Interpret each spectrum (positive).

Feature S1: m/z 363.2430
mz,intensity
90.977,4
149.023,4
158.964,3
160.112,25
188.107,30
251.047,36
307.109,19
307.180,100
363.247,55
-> By mass alone: 160.112 C11H14N+. Eluted at 603 s.

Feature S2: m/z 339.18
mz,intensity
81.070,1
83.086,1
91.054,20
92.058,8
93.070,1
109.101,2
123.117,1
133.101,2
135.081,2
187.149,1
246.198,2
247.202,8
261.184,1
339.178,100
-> By mass alone: 135.081 C9H11O+, 133.101 C10H13+, 123.117 C9H15+, 109.101 C8H13+, 93.070 C7H9+, 91.054 C7H7+, 83.086 C6H11+, 81.070 C6H9+. Eluted at 597 s.

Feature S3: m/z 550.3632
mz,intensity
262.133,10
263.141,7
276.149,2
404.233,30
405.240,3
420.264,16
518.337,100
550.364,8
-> No confident match or formula. Eluted at 600 s.

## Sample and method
Source given for the study: environmental samples
Mass spectrometer: Q Exactive
Study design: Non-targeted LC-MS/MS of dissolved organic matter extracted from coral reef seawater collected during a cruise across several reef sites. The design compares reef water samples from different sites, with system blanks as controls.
Extract: PPL solid phase extraction
Setting: coral reef
Material: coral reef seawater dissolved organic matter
Study: Coral Reef DOM - HRAMP
Repository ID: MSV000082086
